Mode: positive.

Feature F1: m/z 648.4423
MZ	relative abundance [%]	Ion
648.442	100	C39H63NNaO3S+ precursor
496.330	1	C31H46NO2S+ (C8H17NaO lost)
447.295	1
467.312	1
505.342	1
380.752	1
409.772	1
438.289	1
438.794	1
389.253	1
What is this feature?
Ion formula probably C39H63NNaO3S+. This scan alone may not settle the call. (p = 0.70). RT = 11.4 min

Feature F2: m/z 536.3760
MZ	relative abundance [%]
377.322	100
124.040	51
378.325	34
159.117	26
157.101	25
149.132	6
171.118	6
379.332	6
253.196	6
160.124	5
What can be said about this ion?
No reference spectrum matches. No confident formula. Fragments with one fitting formula: 171.118 C13H15+, 159.117 C12H15+. RT = 9.3 min

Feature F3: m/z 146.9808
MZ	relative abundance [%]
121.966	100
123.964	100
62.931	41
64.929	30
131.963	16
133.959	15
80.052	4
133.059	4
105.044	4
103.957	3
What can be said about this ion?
Reads as inorganic or metal-containing ion. (p = 0.80). RT = 10.5 min

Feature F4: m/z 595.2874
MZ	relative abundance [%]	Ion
339.291	100
595.289	40	C25H49NaO12P+ precursor
283.020	26
313.274	26	C19H37O3+
433.234	14	C19H39NaO7P+ (C6H10O5 lost)
265.008	14
415.223	13	C19H37NaO6P+ (C6H12O6 lost)
340.294	7
314.278	6
416.228	6
What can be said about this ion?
Tentatively the lipid LPI 16:0 (C25H49O12P, [M+Na]+). (p = 0.59). RT = 6.9 min

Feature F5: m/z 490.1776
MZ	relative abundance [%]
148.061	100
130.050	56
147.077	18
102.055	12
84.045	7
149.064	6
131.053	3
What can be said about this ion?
Likely magnesium adduct ion: MgC17H30N4O11+. (p = 0.56). RT = 0.3 min

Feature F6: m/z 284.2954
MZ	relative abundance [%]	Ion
284.295	100	C18H38NO+ precursor
266.285	11	C18H36N+ (H2O lost)
84.082	7	C5H10N+
228.896	3
95.086	3	C7H11+ (C11H27NO lost)
115.961	2
98.097	2	C6H12N+ (C12H26O lost)
70.065	2	C4H8N+
161.013	2
210.871	2
Best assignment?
Tentatively the lipid SPB 18:1;O (C18H37NO, [M+H]+). (p = 0.51). RT = 9.8 min

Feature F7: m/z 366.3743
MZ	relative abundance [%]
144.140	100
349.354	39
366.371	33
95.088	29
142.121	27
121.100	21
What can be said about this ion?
Ion formula probably C24H48NO+. This scan alone may not settle the call. Some main peaks are unassigned, so the spectrum may be mixed. RT = 10.4 min

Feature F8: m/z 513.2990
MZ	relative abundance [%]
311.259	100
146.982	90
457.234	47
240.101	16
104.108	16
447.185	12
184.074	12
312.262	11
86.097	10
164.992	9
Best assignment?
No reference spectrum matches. No confident formula. Mass differences fit C4H8 to 457.234. Fragments with one fitting formula: 104.108 C5H14NO+, 86.097 C5H12N+. RT = 6.6 min

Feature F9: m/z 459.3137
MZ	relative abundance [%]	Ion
315.232	100	C21H31O2+ (C7H12O3 lost)
149.132	98	C11H17+
219.210	33	C16H27+
191.107	25	C12H15O2+
316.236	23
245.156	18	C16H21O2+
107.086	16	C8H11+
163.147	13	C12H19+
231.136	11
147.117	11	C11H15+
What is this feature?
Likely formula C28H42O5 ([M+H]+, ion C28H43O5+). (p = 0.83). RT = 8.5 min.
Structure candidates for C28H42O5 [M+H]+, most likely first: Chaxine B, CC(C)C(C)C=CC(C)C1CCC2C(=CC(=O)OC3(C)CCC(O)CC3=O)C(=O)CCC21C: 0.19; other: 0.81

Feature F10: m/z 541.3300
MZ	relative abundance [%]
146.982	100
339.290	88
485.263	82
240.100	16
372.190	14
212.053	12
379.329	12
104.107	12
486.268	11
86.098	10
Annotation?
Ion formula probably C29H50O7P+. Another ion of the same compound would help confirm this. RT = 7.2 min

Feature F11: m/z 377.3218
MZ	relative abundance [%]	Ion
157.102	100	C12H13+
377.321	82	C28H41+ precursor
159.119	41
149.133	18	C11H17+
158.105	17
253.195	7	C19H25+ (C9H16 lost)
375.375	7
171.119	6
107.085	5	C8H11+
123.117	4	C9H15+
Best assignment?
Ion formula probably C28H41+. (p = 0.75). RT = 9.3 min

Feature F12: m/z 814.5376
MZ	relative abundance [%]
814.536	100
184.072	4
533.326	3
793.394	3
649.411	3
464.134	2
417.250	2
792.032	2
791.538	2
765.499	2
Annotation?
The ion is C47H77NO8P+. This scan alone may not settle the call. RT = 10.7 min

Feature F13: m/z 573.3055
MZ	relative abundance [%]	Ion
313.274	100	C19H37O3+
314.278	23
155.011	15	C3H8O5P+
98.985	4
173.021	3
239.238	3
What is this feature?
Probably LPI 16:0, C25H49O12P, as [M+H]+. (p = 0.90). RT = 6.9 min

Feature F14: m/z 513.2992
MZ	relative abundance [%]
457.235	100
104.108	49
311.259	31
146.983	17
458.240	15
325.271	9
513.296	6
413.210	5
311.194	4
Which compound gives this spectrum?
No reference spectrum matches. No confident formula. Mass differences fit C4H8 to 457.235. Fragments with one fitting formula: 104.108 C5H14NO+. RT = 6.7 min

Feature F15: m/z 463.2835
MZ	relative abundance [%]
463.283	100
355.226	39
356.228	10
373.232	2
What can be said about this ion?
Likely formula C28H40O4 ([M+Na]+, ion C28H40NaO4+). This scan alone may not settle the call. (p = 0.70). RT = 9.1 min.
Structure candidates for C28H40O4 [M+Na]+, most likely first: Jiangxienone, CC(C)C(C)C=CC(C)C1CCC2C(=CC(=O)OC3(C)CCC=CC3=O)C(=O)CCC21C: 0.30; other: 0.70

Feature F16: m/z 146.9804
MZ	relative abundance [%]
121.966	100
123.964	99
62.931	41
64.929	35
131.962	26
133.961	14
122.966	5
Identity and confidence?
Reads as inorganic or metal-containing ion. (p = 0.80). RT = 11.5 min

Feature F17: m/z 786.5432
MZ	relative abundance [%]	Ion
786.542	100	C46H77NO7P+ precursor
184.073	38	C5H15NO4P+
603.542	2
547.473	2	C35H63O4+
783.494	2
605.551	2	C39H73O4+ (C7H4NO3P lost)
725.493	2	C44H70O6P+ (C2H7NO lost)
621.423	1
389.257	1
447.291	1
Which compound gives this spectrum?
Ion formula probably C46H77NO7P+. This scan alone may not settle the call. (p = 0.68). RT = 10.1 min

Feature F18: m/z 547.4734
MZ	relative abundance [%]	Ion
547.474	100	C35H63O4+ precursor
135.116	27	C10H15+
237.221	17	C16H29O+
95.086	14	C7H11+
121.103	13	C9H13+
545.363	12
107.085	12	C8H11+
149.134	9	C11H17+
97.102	8	C7H13+
137.133	7	C10H17+
What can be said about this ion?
Ion formula probably C35H63O4+. Likely class: Glycerolipids. (p = 0.84). RT = 10.4 min

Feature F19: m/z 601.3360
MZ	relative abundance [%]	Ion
341.306	100	C21H41O3+
342.309	25
155.011	16	C3H8O5P+
173.022	5	C3H10O6P+
98.986	4	H4O4P+
261.037	3
Best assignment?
Probably LPI 18:0, C27H53O12P, as [M+H]+. (p = 0.78). RT = 7.5 min

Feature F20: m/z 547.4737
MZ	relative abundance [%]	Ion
547.475	100	C35H63O4+ precursor
135.118	26	C10H15+
219.211	20	C16H27+
237.223	19	C16H29O+
95.087	18	C7H11+
121.102	17	C9H13+
150.055	16
107.085	11	C8H11+
81.071	9	C6H9+
137.133	8	C10H17+
Identity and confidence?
Ion formula probably C35H63O4+. Likely class: Glycerolipids. (p = 0.84). RT = 10.4 min

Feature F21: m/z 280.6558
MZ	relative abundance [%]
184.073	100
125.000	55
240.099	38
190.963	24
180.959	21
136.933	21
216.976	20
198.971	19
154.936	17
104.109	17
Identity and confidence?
Reads as inorganic or metal-containing ion. This scan alone may not settle the call. (p = 0.78). RT = 7.2 min

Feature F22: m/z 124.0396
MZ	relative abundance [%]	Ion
124.039	100	C6H6NO2+ precursor
80.051	56	C5H6N+ (CO2 lost)
96.045	37	C5H6NO+ (CO lost)
78.035	35	C5H4N+ (CH2O2 lost)
79.041	9
81.054	4
97.048	4
122.026	3
Identity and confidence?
Likely nicotinic acid, O=C(O)c1cccnc1 (C6H5NO2, [M+H]+). Likely class: Pyridines and derivatives. (p = 0.89). RT = 0.3 min.
Structure candidates for C6H5NO2 [M+H]+, most likely first: nicotinic acid, O=C(O)c1cccnc1: 0.89; other: 0.11

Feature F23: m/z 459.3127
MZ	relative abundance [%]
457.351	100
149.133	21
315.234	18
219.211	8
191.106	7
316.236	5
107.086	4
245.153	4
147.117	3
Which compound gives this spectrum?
The ion is C28H43O5+. This scan alone may not settle the call. Some main peaks are unassigned, so the spectrum may be mixed. RT = 8.6 min

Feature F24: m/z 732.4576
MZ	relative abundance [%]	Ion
732.459	100	C39H68NNaO8P+ precursor
184.076	28	C12H10NO+
547.474	19
413.207	12
477.261	8
478.225	7
299.197	6
167.983	6	C4H4NNaO3P+
591.498	6
185.992	4	C4H6NNaO4P+
Best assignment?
Ion formula probably C39H68NNaO8P+. Another ion of the same compound would help confirm this. (p = 0.51). RT = 10.5 min

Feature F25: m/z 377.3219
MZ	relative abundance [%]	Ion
157.101	100	C12H13+
377.322	97	C28H41+ precursor
159.117	56	C12H15+
149.133	14	C11H17+
158.106	13
197.134	7	C15H17+ (C13H24 lost)
171.118	7	C13H15+
251.180	7	C19H23+ (C9H18 lost)
253.195	6	C19H25+ (C9H16 lost)
160.121	6
Best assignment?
Ion formula probably C28H41+. (p = 0.75). RT = 8.4 min

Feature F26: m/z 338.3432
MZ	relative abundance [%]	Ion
338.343	100	C22H44NO+ precursor
135.118	57	C10H15+
149.134	40	C11H17+ (C11H27NO lost)
121.101	40	C9H13+
321.316	36	C22H41O+ (NH3 lost)
100.077	34	C5H10NO+
114.091	32	C6H12NO+
107.086	32	C8H11+
139.113	32	C9H15O+ (C13H29N lost)
83.087	32	C6H11+
What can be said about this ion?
Tentatively the lipid FA 22:1 amide (C22H43NO, [M+H]+). (p = 0.70). RT = 9.8 min

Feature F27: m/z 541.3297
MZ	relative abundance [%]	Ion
485.266	100	C23H43NaO7P+ (C4H8 lost)
104.108	50
339.291	28
146.982	20	C2H5NaO4P+
486.267	17
504.347	11
541.334	9	C27H51NaO7P+ precursor
475.211	6
240.101	6
441.236	5	C21H39NaO6P+ (C6H12O lost)
Best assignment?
Ion formula probably C27H51NaO7P+. Another ion of the same compound would help confirm this. (p = 0.65). RT = 7.3 min

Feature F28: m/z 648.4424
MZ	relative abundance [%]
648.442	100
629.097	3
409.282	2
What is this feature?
Ion formula probably C39H63NNaO3S+. This scan alone may not settle the call. RT = 11.4 min

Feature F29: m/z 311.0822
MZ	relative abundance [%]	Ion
156.077	100	C6H10N3O2+ (C6H5NO2S lost)
156.012	46	C6H6NO2S+ (C6H9N3O2 lost)
311.081	32	C12H15N4O4S+ precursor
108.045	28	C6H6NO+
245.103	15	C12H13N4O2+ (H2O2S lost)
92.050	13	C6H6N+
154.061	9	C6H8N3O2+ (C6H7NO2S lost)
157.079	8
155.067	7
218.023	7	C6H8N3O4S+ (C6H7N lost)
Which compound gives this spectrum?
Likely Sulfadimethoxine, COc1cc(NS(=O)(=O)c2ccc(N)cc2)nc(OC)n1 (C12H14N4O4S, [M+H]+). Likely class: Benzene and substituted derivatives. (p = 0.79). RT = 4.4 min.
Structure candidates for C12H14N4O4S [M+H]+, most likely first: Sulfadimethoxine, COc1cc(NS(=O)(=O)c2ccc(N)cc2)nc(OC)n1: 0.79; sulphamoprine, COc1cc(OC)nc(NS(=O)(=O)c2ccc(N)cc2)n1: 0.09; Sulfadoxine, COc1ncnc(NS(=O)(=O)c2ccc(N)cc2)c1OC: 0.05; other: 0.07

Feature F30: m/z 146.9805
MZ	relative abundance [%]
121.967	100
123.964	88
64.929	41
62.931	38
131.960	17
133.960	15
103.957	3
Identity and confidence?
Reads as inorganic or metal-containing ion. (p = 0.80). RT = 11.0 min

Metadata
Source given for the study: food metagenome
Acquired on: maXis
Extract: ethanol
Method: C18 RP-UHPLC, Bruker maXis Impact Q-TOF, positive mode LC-MS/MS
Material: food and beverage
Title: Global Foodomics dataset 3500
Keywords: food
